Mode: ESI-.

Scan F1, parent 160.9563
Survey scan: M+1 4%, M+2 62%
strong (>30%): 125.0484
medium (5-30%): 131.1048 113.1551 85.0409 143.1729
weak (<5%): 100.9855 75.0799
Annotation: Ion formula C6H3Cl2O-; adduct and structure open. This scan alone may not settle the call. Much of the strong signal is not assigned to this ion. Elutes at 2760 s. Collision energy 35.

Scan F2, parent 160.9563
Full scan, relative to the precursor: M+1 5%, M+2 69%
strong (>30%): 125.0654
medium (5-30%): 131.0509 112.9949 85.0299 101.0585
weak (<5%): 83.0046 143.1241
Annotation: Ion formula probably C6H3Cl2O-. This scan alone may not settle the call. Much of the strong signal is not assigned to this ion. Elutes at 2767 s. Collision energy 35.

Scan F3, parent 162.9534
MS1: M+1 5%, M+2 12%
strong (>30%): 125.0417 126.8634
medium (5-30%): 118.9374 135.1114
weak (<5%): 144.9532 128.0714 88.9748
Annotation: Ion formula probably C6H3Cl2O-. What was isolated is the M+2 isotope of that ion. Elutes at 2754 s. Collision energy 35.

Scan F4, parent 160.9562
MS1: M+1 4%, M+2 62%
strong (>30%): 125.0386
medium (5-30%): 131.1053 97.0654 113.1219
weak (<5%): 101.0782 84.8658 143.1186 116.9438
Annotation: Ion formula C6H3Cl2O-; adduct and structure open. This scan alone may not settle the call. Much of the strong signal is not assigned to this ion. Elutes at 2762 s. Collision energy 35.

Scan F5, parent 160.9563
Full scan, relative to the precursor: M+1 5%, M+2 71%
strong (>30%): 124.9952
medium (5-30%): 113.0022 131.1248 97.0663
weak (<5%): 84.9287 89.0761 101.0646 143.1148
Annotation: Ion formula probably C6H3Cl2O-. This scan alone may not settle the call. Much of the strong signal is not assigned to this ion. Elutes at 2771 s. Collision energy 35.

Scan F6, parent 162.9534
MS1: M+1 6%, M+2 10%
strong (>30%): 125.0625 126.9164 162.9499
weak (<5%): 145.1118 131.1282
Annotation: Ion formula probably C6H3Cl2O-. What was isolated is the M+2 isotope of that ion. Elutes at 2759 s. Collision energy 35.

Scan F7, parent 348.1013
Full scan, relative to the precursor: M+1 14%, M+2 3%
strong (>30%): 207.0567 [C13H7N2O-] 304.0653 [C15H14NO4S-]
Annotation: [M-H]- of C16H19N3O4S; a weak lead is Ampicillin, CC1(C)SC2C(NC(=O)C(N)c3ccccc3)C(=O)N2C1C(=O)O or something close to it. This scan alone may not settle the call. Elutes at 2755 s. Collision energy 35.
Candidates for C16H19N3O4S [M-H]-, with the chance of each: Ampicillin, CC1(C)SC2C(NC(=O)C(N)c3ccccc3)C(=O)N2C1C(=O)O: 0.68; Penicillin T, CC1(C)SC2C(NC(=O)Cc3ccc(N)cc3)C(=O)N2C1C(=O)O: 0.03; not listed: 0.29

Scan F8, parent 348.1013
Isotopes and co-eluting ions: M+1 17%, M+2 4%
strong (>30%): 207.0469 304.1135 [C15H18N3O2S-]
Annotation: [M-H]- of C16H19N3O4S; a weak lead is Ampicillin, CC1(C)SC2C(NC(=O)C(N)c3ccccc3)C(=O)N2C1C(=O)O or something close to it. This scan alone may not settle the call. Elutes at 2765 s. Collision energy 35.
Candidates for C16H19N3O4S [M-H]-, with the chance of each: Ampicillin, CC1(C)SC2C(NC(=O)C(N)c3ccccc3)C(=O)N2C1C(=O)O: 0.54; Penicillin T, CC1(C)SC2C(NC(=O)Cc3ccc(N)cc3)C(=O)N2C1C(=O)O: 0.04; not listed: 0.42

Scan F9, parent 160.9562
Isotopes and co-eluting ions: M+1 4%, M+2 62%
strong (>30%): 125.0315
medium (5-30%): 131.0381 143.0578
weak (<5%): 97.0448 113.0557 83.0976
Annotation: Ion formula C6H3Cl2O-; adduct and structure open. This scan alone may not settle the call. Much of the strong signal is not assigned to this ion. Elutes at 2757 s. Collision energy 35.

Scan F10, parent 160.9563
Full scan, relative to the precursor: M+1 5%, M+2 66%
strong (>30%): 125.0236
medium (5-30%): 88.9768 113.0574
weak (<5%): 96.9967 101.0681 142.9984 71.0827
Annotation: Ion formula probably C6H3Cl2O-. This scan alone may not settle the call. Much of the strong signal is not assigned to this ion. Elutes at 2766 s. Collision energy 35.

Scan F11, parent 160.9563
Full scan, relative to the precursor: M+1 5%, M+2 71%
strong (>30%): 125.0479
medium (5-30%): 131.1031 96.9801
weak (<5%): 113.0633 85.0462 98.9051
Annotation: Ion formula C6H3Cl2O-; adduct and structure open. This scan alone may not settle the call. Much of the strong signal is not assigned to this ion. Elutes at 2755 s. Collision energy 35.

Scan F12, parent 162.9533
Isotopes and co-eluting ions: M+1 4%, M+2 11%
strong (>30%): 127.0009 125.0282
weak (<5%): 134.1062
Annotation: Ion formula probably C6H3Cl2O-. What was isolated is the M+2 isotope of that ion. Elutes at 2770 s. Collision energy 35.

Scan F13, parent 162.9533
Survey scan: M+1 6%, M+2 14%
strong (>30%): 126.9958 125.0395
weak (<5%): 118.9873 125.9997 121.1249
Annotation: Ion formula probably C6H3Cl2O-. What was isolated is the M+2 isotope of that ion. Elutes at 2763 s. Collision energy 35.

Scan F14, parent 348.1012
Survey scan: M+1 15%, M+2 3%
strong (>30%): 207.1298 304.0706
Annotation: Ion formula probably C16H18N3O4S-. This scan alone may not settle the call. Much of the strong signal is not assigned to this ion. Elutes at 2763 s. Collision energy 35.

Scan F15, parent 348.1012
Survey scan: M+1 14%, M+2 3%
strong (>30%): 207.0666 [C11H11O4-] 304.0853
Annotation: [M-H]- of C16H19N3O4S; a weak lead is Ampicillin, CC1(C)SC2C(NC(=O)C(N)c3ccccc3)C(=O)N2C1C(=O)O or something close to it. This scan alone may not settle the call. Elutes at 2762 s. Collision energy 35.
Candidates for C16H19N3O4S [M-H]-, with the chance of each: Ampicillin, CC1(C)SC2C(NC(=O)C(N)c3ccccc3)C(=O)N2C1C(=O)O: 0.54; Penicillin T, CC1(C)SC2C(NC(=O)Cc3ccc(N)cc3)C(=O)N2C1C(=O)O: 0.04; not listed: 0.42

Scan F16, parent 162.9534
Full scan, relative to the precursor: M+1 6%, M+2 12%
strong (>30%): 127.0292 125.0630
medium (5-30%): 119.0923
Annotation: Ion formula probably C6H3Cl2O-. What was isolated is the M+2 isotope of that ion. Elutes at 2766 s. Collision energy 35.

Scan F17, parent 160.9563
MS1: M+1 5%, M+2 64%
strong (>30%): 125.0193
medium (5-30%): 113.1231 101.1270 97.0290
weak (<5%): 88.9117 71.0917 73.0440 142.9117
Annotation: Ion formula probably C6H3Cl2O-. This scan alone may not settle the call. Much of the strong signal is not assigned to this ion. Elutes at 2753 s. Collision energy 35.

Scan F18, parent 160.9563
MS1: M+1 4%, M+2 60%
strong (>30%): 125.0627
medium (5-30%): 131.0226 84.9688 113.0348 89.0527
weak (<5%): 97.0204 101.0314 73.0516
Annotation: Ion formula probably C6H3Cl2O-. This scan alone may not settle the call. Much of the strong signal is not assigned to this ion. Elutes at 2769 s. Collision energy 35.

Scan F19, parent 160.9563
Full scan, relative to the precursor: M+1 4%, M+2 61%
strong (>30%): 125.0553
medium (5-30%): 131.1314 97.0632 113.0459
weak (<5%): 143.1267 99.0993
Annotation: Ion formula C6H3Cl2O-; adduct and structure open. This scan alone may not settle the call. Much of the strong signal is not assigned to this ion. Elutes at 2758 s. Collision energy 35.

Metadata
Listed for the study as a whole: Jatropha curcas, blank sample
Mass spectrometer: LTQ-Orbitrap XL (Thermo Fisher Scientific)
Sample: isolate: KDRI2022_SE15_JC0003; tissue: fruit; dev stage: stage 3; organism: Jatropha curcas
Data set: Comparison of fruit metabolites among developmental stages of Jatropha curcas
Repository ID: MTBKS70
